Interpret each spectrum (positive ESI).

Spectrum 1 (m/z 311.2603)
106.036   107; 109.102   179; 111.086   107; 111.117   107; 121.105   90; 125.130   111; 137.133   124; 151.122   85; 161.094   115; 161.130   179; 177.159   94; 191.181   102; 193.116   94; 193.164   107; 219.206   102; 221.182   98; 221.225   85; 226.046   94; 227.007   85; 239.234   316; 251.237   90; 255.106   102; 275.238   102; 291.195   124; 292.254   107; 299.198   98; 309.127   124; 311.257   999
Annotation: Tentative composition C19H35O3+. This scan alone may not settle the call. Retention time: 6.8 min.

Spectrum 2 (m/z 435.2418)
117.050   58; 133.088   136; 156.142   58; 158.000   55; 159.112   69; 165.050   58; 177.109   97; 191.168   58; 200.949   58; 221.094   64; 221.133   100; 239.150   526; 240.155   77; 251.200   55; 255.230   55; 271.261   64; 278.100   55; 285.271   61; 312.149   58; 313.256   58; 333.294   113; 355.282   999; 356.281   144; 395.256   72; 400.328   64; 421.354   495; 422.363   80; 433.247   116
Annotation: Tentative composition C19H40NaO7S+. This scan alone may not settle the call. Retention time: 6.8 min.
Peak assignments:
355.282 C19H40NaO4+ loss of SO3
271.261 C17H35O2+ loss of C2H5NaO5S
255.230 C16H31O2+ loss of C3H9NaO5S
239.150 C10H23O6+ loss of C9H17NaOS
Chance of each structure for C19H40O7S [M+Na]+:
2-[2-(2-tridecoxyethoxy)ethoxy]ethyl hydrogen sulfate, CCCCCCCCCCCCCOCCOCCOCCOS(=O)(=O)O 0.29
other 0.71

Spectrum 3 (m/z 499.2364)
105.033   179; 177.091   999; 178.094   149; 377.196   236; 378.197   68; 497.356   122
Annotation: Tentative composition C28H35O8+. This ion alone may not settle the call. Retention time: 6.8 min.
Peak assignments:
377.196 C21H29O6+ loss of C7H6O2
177.091 C11H13O2+
105.033 C7H5O+

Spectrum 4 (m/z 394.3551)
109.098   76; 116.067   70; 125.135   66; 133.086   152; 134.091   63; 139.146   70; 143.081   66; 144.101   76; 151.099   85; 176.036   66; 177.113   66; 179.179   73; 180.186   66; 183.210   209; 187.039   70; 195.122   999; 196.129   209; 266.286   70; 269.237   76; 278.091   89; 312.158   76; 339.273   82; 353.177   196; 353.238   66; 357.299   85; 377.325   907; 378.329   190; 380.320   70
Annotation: [M+NH4]+ of C21H44O5; a weak lead is 2-[2-[2-(2-tridecan-7-yloxyethoxy)ethoxy]ethoxy]ethanol, CCCCCCC(CCCCCC)OCCOCCOCCOCCO or something close to it. Class: Organooxygen compounds. This scan alone may not settle the call. Retention time: 6.8 min.
Peak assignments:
377.325 C21H45O5+ loss of NH3
195.122 C8H19O5+ loss of C13H29N
183.210 C13H27+
179.179 C13H23+
139.146 C10H19+
Chance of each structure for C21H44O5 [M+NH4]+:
2-[2-[2-(2-tridecoxyethoxy)ethoxy]ethoxy]ethanol, CCCCCCCCCCCCCOCCOCCOCCOCCO 0.30
2-[2-[2-(2-tridecan-7-yloxyethoxy)ethoxy]ethoxy]ethanol, CCCCCCC(CCCCCC)OCCOCCOCCOCCO 0.03
CCCCCCCCCCCC(C)OCCOCCOCCOCCO (in silico) 0.03
other 0.64

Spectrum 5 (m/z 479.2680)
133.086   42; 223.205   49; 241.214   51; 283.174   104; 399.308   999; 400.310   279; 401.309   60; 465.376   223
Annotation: Tentative composition C21H44NaO8S+. This scan alone may not settle the call. Retention time: 6.8 min.
Peak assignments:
399.308 C21H44NaO5+ loss of SO3
283.174 C12H27O7+ loss of C9H17NaOS
241.214 C15H29O2+
223.205 C15H27O+
133.086 C6H13O3+
Chance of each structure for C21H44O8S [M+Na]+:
CCCCCCCCCCCCCOCCOCCOCCOCCOS(=O)(=O)O 0.33
other 0.67

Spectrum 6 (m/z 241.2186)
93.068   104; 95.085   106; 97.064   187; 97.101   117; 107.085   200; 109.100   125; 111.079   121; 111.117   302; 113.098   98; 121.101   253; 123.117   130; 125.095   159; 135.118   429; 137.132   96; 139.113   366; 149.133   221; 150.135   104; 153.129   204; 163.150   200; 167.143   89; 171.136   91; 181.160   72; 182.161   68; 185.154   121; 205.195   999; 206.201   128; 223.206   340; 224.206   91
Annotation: Likely formula C15H28O2 ([M+H]+, ion C15H29O2+). Retention time: 6.9 min.
Peak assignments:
223.206 C15H27O+ loss of H2O
205.195 C15H25+ loss of 2 H2O
185.154 C11H21O2+ loss of C4H8
171.136 C10H19O2+ loss of C5H10
167.143 C11H19O+ loss of C4H10O
139.113 C9H15O+ loss of C6H14O
137.132 C10H17+ loss of C5H12O2
125.095 C8H13O+ loss of C7H16O
123.117 C9H15+ loss of C6H14O2
121.101 C9H13+ loss of C6H16O2
111.117 C8H15+ loss of C7H14O2
111.079 C7H11O+ loss of C8H18O
109.100 C8H13+ loss of C7H16O2
107.085 C8H11+ loss of C7H18O2
97.101 C7H13+ loss of C8H16O2
97.064 C6H9O+ loss of C9H20O
95.085 C7H11+ loss of C8H18O2
93.068 C7H9+ loss of C8H20O2

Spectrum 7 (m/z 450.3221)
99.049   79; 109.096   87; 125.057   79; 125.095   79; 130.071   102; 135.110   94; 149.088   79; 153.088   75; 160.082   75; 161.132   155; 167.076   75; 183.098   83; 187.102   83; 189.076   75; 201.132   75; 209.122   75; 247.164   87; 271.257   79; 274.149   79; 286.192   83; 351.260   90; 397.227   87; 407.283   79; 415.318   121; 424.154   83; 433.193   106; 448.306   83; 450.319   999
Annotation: Tentative composition C24H45NNaO5+. This ion alone may not settle the call. Retention time: 6.9 min.

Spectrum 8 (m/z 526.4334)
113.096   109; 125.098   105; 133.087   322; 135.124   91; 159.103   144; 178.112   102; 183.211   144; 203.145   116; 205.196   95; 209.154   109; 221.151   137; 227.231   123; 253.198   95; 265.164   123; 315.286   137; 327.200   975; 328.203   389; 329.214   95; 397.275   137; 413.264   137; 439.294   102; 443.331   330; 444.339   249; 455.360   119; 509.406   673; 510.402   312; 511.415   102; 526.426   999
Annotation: Tentative composition C27H60NO8+. This scan alone may not settle the call. Retention time: 6.9 min.
Peak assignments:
526.426 C27H60NO8+ precursor
510.402 C26H56NO8+ loss of CH4
509.406 C27H57O8+ loss of NH3
397.275 C19H41O8+ loss of C8H19N
327.200 C14H31O8+ loss of C13H29N
265.164 C12H25O6+
221.151 C14H21O2+
209.154 C13H21O2+
205.196 C15H25+
183.211 C13H27+
113.096 C7H13O+

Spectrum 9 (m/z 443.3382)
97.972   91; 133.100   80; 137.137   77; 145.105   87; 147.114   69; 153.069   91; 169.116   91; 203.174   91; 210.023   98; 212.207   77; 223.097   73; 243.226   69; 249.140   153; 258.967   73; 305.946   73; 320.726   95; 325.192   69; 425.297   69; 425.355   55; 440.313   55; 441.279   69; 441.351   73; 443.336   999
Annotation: Tentative composition C23H48NaO6+. This ion alone may not settle the call. Retention time: 6.9 min.

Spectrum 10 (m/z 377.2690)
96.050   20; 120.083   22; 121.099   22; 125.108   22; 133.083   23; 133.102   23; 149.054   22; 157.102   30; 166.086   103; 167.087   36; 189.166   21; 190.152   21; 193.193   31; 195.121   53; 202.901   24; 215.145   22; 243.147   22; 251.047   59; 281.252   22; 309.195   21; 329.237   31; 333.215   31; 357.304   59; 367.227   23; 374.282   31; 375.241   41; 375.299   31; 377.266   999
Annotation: Tentative composition C21H38NaO4+. This ion alone may not settle the call. Retention time: 7.0 min.

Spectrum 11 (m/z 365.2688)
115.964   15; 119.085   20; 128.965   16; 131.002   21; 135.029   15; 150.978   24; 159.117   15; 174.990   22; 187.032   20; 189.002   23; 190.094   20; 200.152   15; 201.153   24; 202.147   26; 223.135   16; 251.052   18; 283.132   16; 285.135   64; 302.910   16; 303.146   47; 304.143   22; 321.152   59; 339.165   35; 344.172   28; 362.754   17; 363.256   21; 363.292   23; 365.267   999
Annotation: Tentative composition C20H38NaO4+. This ion alone may not settle the call. Retention time: 7.0 min.

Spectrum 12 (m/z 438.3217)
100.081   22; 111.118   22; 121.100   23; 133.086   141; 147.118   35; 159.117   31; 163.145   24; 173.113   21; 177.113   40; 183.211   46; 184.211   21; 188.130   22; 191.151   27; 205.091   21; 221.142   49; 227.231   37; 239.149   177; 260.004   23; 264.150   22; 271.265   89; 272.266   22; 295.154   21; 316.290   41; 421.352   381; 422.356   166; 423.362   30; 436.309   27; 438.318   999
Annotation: Tentative composition C23H45NNaO5+. This ion alone may not settle the call. Retention time: 7.0 min.

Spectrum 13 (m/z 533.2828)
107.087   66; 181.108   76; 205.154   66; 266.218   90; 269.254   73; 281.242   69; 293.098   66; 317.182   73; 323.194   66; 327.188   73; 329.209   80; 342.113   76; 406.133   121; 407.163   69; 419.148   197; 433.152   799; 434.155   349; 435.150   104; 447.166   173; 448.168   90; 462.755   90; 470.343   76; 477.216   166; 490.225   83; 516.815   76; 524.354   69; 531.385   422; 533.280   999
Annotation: Likely formula C35H36N2O3 ([M+H]+, ion C35H37N2O3+). Class: Benzopyrans. Retention time: 7.0 min.
Peak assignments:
533.280 C35H37N2O3+ precursor
477.216 C31H29N2O3+ loss of C4H8
447.166 C29H23N2O3+ loss of C6H14
433.152 C28H21N2O3+ loss of C7H16
407.163 C28H23O3+ loss of C7H14N2
329.209 C21H29O3+
317.182 C18H25N2O3+
205.154 C9H21N2O3+
107.087 C8H11+
Chance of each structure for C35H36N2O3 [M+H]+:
2-Anilino-3-methyl-6-(dibutylamino)fluoran, CCCCN(CCCC)c1ccc2c(c1)Oc1cc(C)c(Nc3ccccc3)cc1C21OC(=O)c2ccccc21 0.30
Cc1cc2c(cc1Nc1ccccc1)C1(OC(=O)c3ccccc31)c1ccc(N(CC(C)C)CC(C)C)cc1O2 0.10
CCCCN(CCCC)c1ccc2c(c1)C1(OC(=O)c3ccccc31)c1cc(Nc3ccccc3)c(C)cc1O2 0.05
CCCCN(CCCC)c1ccc2c(c1)Oc1cc(Nc3ccccc3)c(C)cc1C21OC(=O)c2ccccc21 0.03
other 0.52

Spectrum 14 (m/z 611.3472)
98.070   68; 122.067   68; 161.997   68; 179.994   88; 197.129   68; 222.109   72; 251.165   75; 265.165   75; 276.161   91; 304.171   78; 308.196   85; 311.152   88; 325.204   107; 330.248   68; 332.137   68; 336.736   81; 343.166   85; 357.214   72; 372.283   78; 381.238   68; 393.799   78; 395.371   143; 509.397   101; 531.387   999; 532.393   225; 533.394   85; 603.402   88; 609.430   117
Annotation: Likely formula C27H56O11S ([M+Na]+, ion C27H56NaO11S+). This scan alone may not settle the call. Retention time: 7.0 min.
Peak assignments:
531.387 C27H56NaO8+ loss of SO3
357.214 C15H33O9+
325.204 C15H33O5S+
311.152 C13H27O6S+
265.165 C12H25O6+
Chance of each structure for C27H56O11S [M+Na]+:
CCCCCCCCCCCCCOCCOCCOCCOCCOCCOCCOCCOS(=O)(=O)O 0.37
other 0.63

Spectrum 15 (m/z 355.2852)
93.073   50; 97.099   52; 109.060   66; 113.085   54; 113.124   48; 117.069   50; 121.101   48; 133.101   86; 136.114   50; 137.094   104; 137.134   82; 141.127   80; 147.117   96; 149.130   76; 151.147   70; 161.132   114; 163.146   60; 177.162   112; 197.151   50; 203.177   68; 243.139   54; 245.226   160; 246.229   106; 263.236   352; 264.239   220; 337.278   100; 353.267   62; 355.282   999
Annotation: Tentatively the lipid MG 18:2 (C21H38O4, [M+H]+). Retention time: 7.0 min.
Peak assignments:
355.282 C21H39O4+ precursor
263.236 C18H31O+ loss of C3H8O3
245.226 C18H29+ loss of C3H10O4
197.151 C12H21O2+ loss of C9H18O2
177.162 C13H21+ loss of C8H18O4
163.146 C12H19+ loss of C9H20O4
161.132 C12H17+ loss of C9H22O4
151.147 C11H19+
149.130 C11H17+
147.117 C11H15+
141.127 C9H17O+
137.094 C9H13O+
133.101 C10H13+
121.101 C9H13+
117.069 C9H9+
97.099 C7H13+

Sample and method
Organism: Homo sapiens
Acquired on: maXis
Preparation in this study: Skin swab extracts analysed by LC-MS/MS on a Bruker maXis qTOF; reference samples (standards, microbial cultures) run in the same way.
Sample metadata: material: skin swab
Title: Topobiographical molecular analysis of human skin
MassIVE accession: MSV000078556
